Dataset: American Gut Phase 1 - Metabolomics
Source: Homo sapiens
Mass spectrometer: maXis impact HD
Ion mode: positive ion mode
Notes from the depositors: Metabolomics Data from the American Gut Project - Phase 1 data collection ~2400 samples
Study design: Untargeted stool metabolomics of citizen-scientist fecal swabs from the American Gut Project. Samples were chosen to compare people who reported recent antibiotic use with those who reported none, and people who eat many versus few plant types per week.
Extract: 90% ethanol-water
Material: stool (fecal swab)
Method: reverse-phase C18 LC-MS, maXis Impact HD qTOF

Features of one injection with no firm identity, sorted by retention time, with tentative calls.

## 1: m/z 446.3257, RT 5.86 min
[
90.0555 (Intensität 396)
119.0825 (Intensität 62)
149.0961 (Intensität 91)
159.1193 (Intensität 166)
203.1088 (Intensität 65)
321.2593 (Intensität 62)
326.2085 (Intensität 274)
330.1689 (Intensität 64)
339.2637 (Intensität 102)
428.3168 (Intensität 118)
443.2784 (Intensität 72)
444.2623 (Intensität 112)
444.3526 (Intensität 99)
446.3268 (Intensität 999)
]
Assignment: Best ion formula, uncertain: C27H44NO4+. A better scan would help confirm this.

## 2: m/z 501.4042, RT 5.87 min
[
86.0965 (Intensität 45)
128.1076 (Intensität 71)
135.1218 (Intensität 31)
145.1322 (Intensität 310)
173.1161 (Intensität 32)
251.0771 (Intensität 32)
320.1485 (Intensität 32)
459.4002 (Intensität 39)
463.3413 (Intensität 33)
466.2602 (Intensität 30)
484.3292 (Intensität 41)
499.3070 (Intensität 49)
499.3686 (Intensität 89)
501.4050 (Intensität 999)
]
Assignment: Best ion formula, uncertain: C31H53N2O3+. A better scan would help confirm this.

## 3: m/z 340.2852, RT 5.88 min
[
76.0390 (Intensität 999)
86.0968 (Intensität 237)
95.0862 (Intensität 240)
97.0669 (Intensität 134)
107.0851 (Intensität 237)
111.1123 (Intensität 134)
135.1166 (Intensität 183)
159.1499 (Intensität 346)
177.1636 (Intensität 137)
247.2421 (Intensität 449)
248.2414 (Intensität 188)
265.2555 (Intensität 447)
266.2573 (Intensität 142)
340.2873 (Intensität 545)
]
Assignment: By mass alone: 135.1166 C10H15+, 107.0851 C8H11+, 86.0968 C5H12N+, 76.0390 C2H6NO2+. Commonly read as 86.0968 (leucine or isoleucine immonium), though other structures fit. No formula scored well. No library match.

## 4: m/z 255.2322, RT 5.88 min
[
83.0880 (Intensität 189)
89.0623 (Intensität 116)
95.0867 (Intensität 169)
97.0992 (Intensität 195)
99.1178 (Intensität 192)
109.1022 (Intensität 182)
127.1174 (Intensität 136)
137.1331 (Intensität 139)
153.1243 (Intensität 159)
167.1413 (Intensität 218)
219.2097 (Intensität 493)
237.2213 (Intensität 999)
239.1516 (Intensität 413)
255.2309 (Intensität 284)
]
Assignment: Ion formula C16H31O2+; adduct and structure open.

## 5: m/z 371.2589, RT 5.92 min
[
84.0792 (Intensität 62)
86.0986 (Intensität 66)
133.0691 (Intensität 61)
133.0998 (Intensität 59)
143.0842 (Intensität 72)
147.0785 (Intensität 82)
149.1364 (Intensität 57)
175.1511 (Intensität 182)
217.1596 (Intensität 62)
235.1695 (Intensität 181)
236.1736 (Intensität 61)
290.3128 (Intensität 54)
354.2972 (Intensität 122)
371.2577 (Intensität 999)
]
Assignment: No formula scored well. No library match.

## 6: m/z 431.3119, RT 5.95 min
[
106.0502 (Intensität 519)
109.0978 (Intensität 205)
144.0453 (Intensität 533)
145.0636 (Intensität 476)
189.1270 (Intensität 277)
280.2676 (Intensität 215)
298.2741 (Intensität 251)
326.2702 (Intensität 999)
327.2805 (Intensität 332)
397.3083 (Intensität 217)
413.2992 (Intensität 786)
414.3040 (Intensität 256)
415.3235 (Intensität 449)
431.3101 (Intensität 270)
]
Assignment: Best ion formula, uncertain: C22H43N2O6+.

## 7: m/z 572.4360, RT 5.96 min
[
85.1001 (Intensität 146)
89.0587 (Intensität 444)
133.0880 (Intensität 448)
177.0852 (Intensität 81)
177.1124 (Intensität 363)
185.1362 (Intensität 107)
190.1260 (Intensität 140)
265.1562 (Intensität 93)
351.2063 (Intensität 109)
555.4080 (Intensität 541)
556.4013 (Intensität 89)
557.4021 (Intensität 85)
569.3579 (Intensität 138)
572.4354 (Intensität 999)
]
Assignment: Ion formula C28H62NO10+; adduct and structure open. A better scan would help confirm this.

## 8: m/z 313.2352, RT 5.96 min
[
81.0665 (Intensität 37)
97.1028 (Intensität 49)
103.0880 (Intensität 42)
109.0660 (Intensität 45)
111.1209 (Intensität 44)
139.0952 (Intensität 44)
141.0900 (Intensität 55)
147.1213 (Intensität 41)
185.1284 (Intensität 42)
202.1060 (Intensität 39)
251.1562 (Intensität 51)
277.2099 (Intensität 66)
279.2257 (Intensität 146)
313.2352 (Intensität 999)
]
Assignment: Ion formula C16H34NaO4+; adduct and structure open. Another ion of the same compound would help confirm this.

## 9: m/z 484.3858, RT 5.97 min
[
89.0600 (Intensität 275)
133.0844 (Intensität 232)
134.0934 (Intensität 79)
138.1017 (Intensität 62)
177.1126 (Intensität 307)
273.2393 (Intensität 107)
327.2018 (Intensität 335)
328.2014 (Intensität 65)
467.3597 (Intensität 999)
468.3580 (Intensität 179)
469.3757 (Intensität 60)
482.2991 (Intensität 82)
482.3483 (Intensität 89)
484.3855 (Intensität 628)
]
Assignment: Best ion formula, uncertain: C24H54NO8+. A better scan would help confirm this.

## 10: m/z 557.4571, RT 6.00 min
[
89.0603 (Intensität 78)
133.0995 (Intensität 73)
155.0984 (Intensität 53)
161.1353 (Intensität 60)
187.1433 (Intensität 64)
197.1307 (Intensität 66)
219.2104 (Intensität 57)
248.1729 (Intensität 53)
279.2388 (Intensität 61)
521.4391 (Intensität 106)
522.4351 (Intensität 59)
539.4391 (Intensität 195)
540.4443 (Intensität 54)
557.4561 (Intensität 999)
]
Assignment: Best ion formula, uncertain: C36H61O4+.

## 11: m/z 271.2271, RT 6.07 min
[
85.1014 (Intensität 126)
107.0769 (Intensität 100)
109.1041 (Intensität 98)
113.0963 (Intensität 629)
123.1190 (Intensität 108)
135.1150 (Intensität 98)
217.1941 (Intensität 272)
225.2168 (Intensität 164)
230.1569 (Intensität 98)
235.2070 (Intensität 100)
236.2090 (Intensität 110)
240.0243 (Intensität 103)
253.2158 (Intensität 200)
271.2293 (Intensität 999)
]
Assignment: Losses from the precursor: H2O to 253.2158, 3 H2O to 217.1941. By mass alone: 113.0963 C7H13O+, 85.1014 C6H13+. Candidate ion formulas, none certain: C16H31O3+ (23% of fragment height). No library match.

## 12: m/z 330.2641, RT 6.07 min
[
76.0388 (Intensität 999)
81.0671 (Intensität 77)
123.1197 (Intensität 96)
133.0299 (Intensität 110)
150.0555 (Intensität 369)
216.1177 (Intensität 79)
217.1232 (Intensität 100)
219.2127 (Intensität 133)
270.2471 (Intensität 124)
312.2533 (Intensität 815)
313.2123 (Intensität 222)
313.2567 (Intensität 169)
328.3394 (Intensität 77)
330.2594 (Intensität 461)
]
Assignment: Tentatively 3-hydroxyhexadecanoyl glycine, CCCCCCCCCCCCCC(O)CC(=O)NCC(=O)O or a related isomer (C18H35NO4, [M+H]+). Estimated probability 0.59.
Peak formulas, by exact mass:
76.0388 C2H6NO2+
312.2533 C18H34NO3+ (loss of H2O)
Ranked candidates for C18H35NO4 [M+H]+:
3-hydroxyhexadecanoyl glycine, CCCCCCCCCCCCCC(O)CC(=O)NCC(=O)O: 0.24
not listed: 0.76

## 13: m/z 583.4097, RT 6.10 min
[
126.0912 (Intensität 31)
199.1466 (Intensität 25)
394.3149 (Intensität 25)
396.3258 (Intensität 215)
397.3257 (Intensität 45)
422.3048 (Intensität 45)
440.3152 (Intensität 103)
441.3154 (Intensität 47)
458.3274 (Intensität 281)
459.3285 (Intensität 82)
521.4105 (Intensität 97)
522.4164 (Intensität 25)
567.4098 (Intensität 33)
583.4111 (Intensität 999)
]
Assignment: By mass alone: 126.0912 C7H12NO+. Candidate ion formulas, none certain: C35H55N2O5+ (65% of fragment height). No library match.

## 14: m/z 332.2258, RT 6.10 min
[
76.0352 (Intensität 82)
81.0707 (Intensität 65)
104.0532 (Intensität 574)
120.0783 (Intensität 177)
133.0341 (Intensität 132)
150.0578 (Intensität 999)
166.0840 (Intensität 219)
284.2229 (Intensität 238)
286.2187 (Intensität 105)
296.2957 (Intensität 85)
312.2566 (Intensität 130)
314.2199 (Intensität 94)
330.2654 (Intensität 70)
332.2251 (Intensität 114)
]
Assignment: Tentatively Met-C12:0, CCCCCCCCCCCC(=O)NC(CCSC)C(=O)O or a related isomer (C17H33NO3S, [M+H]+). Estimated probability 0.66.
Peak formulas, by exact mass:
81.0707 C6H9+
104.0532 C4H10NS+
150.0578 C5H12NO2S+ (loss of C12H22O)
284.2229 C16H30NO3+ (loss of CH4S)
332.2251 C17H34NO3S+ precursor
Ranked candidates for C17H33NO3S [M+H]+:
Met-C12:0, CCCCCCCCCCCC(=O)NC(CCSC)C(=O)O: 0.24
not listed: 0.76

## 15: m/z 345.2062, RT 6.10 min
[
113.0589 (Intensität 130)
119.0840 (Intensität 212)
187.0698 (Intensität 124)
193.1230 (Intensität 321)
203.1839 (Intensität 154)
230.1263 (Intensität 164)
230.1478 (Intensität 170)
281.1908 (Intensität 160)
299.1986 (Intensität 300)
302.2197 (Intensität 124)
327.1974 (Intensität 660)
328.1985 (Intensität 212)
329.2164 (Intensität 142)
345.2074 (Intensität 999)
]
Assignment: Ion formula C21H29O4+; adduct and structure open.

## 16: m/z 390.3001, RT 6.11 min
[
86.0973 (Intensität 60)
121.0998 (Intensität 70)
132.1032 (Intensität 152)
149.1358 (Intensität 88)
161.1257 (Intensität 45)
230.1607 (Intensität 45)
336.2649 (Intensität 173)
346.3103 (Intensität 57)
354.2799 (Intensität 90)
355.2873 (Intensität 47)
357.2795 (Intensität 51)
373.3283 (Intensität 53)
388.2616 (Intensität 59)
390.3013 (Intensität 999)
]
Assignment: Best ion formula, uncertain: C24H40NO3+.

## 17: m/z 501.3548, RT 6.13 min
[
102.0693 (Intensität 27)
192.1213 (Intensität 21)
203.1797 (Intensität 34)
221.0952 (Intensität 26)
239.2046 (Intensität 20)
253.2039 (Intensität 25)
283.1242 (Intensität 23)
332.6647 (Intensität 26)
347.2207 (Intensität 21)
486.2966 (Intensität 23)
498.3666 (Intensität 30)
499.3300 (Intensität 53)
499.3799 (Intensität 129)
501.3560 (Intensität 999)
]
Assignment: Best ion formula, uncertain: C29H50NaO5+. Another ion of the same compound would help confirm this.

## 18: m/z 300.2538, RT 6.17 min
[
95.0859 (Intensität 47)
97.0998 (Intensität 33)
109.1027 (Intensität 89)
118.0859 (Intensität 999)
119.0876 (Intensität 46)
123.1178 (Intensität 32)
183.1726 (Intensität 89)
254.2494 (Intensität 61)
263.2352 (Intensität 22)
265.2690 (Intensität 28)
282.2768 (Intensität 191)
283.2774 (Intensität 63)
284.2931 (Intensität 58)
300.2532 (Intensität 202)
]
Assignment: Best ion formula, uncertain: C17H34NO3+. A better scan would help confirm this. Estimated probability 0.72.
Peak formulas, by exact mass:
95.0859 C7H11+
118.0859 C5H12NO2+ (loss of C12H22O)
300.2532 C17H34NO3+ precursor

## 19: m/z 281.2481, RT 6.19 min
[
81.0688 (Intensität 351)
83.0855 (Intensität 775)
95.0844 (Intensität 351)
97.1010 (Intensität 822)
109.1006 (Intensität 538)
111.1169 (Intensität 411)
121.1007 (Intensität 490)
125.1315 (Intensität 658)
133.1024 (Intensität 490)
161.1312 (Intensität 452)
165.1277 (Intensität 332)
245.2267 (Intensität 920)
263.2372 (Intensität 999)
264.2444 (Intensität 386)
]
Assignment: Ion C18H33O2+, likely [M+H]+ of C18H32O2; structure open. Class: Fatty Acyls. Estimated probability 0.80.
Peak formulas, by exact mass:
83.0855 C6H11+ (loss of C12H22O2)
97.1010 C7H13+ (loss of C11H20O2)
109.1006 C8H13+ (loss of C10H20O2)
111.1169 C8H15+ (loss of C10H18O2)
121.1007 C9H13+ (loss of C9H20O2)
125.1315 C9H17+ (loss of C9H16O2)
165.1277 C11H17O+ (loss of C7H16O)
245.2267 C18H29+ (loss of 2 H2O)
263.2372 C18H31O+ (loss of H2O)

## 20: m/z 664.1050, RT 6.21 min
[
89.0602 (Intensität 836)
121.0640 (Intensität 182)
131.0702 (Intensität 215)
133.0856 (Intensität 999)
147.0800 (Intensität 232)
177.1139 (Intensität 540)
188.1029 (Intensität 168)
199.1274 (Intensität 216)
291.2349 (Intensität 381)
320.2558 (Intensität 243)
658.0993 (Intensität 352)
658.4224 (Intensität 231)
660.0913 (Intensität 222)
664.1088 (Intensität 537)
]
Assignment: By mass alone: 147.0800 C10H11O+, 133.0856 C6H13O3+, 131.0702 C6H11O3+, 89.0602 C4H9O2+. Commonly read as 133.0856 (polyethylene glycol unit), 89.0602 (polyethylene glycol unit), though other structures fit. No formula scored well. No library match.

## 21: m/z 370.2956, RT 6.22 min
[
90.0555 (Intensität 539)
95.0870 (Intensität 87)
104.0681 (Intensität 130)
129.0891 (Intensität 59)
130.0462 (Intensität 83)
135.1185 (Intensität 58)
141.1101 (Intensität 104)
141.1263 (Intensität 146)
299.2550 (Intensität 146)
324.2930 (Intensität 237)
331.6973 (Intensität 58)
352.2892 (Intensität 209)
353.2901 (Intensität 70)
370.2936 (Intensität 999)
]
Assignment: Ion formula C21H40NO4+; adduct and structure open.

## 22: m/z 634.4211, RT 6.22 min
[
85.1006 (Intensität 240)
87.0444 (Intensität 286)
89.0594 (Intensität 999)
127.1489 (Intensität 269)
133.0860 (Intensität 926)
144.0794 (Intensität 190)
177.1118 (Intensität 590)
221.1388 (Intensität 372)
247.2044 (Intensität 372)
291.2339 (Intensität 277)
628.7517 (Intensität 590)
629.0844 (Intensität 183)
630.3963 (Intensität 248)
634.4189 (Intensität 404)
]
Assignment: By mass alone: 133.0860 C6H13O3+, 89.0594 C4H9O2+, 87.0444 C4H7O2+, 85.1006 C6H13+. Commonly read as 133.0860 (polyethylene glycol unit), 89.0594 (polyethylene glycol unit), though other structures fit. No formula scored well. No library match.

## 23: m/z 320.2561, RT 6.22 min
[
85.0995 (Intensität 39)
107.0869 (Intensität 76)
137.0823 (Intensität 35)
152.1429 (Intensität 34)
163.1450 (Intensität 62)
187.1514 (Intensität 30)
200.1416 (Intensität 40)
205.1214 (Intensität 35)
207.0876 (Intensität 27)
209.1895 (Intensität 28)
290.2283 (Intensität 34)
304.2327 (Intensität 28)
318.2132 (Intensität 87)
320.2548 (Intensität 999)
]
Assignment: Ion formula C18H35NNaO2+; adduct and structure open. Another ion of the same compound would help confirm this.

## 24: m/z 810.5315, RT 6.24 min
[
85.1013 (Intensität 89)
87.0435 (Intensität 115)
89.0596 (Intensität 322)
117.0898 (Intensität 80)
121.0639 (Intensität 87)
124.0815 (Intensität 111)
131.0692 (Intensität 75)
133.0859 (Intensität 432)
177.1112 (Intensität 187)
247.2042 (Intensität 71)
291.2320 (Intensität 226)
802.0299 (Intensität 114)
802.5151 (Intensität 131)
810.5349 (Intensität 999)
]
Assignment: By mass alone: 133.0859 C6H13O3+, 89.0596 C4H9O2+, 85.1013 C6H13+. Commonly read as 133.0859 (polyethylene glycol unit), 89.0596 (polyethylene glycol unit), though other structures fit. No formula scored well. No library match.

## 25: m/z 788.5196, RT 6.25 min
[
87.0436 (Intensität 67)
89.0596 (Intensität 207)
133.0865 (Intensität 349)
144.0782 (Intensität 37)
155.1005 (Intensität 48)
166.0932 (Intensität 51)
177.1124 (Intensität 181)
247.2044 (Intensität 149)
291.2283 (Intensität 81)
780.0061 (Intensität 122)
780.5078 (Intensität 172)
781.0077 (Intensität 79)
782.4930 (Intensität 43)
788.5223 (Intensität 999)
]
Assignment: By mass alone: 89.0596 C4H9O2+, 87.0436 C4H7O2+. Commonly read as 89.0596 (polyethylene glycol unit), though other structures fit. No formula scored well. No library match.

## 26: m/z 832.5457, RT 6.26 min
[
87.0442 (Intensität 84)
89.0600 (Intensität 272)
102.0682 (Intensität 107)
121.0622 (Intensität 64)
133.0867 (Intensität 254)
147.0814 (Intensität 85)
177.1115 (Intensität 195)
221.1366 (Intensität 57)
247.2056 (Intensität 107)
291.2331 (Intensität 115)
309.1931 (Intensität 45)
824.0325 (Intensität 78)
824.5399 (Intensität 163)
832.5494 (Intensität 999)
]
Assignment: Best ion formula, uncertain: C45H80NNaO9P+. Another ion of the same compound would help confirm this. Estimated probability 0.53.
Peak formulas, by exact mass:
87.0442 C4H7O2+
121.0622 C6H10NaO+
147.0814 C10H11O+
247.2056 C17H27O+
309.1931 C17H27NO4+•
832.5494 C45H80NNaO9P+ precursor

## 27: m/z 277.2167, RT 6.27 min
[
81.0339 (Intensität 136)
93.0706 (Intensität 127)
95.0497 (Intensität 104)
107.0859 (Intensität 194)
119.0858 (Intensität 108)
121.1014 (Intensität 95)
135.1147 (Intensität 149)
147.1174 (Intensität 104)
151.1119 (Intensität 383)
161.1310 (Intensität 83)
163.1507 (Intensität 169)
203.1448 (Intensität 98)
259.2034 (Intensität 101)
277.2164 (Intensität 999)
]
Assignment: Tentatively the lipid FA 18:4 (C18H28O2, [M+H]+).

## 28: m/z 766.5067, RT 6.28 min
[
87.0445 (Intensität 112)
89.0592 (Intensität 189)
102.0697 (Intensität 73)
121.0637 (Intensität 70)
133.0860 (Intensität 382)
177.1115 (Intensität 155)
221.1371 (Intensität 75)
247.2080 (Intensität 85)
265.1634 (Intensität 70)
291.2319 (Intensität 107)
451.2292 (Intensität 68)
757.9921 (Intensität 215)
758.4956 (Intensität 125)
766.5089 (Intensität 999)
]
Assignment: By mass alone: 133.0860 C6H13O3+, 89.0592 C4H9O2+, 87.0445 C4H7O2+. Commonly read as 133.0860 (polyethylene glycol unit), 89.0592 (polyethylene glycol unit), though other structures fit. No formula scored well. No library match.

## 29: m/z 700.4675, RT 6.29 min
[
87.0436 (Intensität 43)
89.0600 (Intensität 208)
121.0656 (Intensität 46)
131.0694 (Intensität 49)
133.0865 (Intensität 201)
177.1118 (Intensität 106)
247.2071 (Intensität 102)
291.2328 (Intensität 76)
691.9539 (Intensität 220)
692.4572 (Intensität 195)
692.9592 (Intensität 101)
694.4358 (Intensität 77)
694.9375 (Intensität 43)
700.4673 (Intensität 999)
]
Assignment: By mass alone: 133.0865 C6H13O3+, 89.0600 C4H9O2+, 87.0436 C4H7O2+. Commonly read as 133.0865 (polyethylene glycol unit), 89.0600 (polyethylene glycol unit), though other structures fit. No formula scored well. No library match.
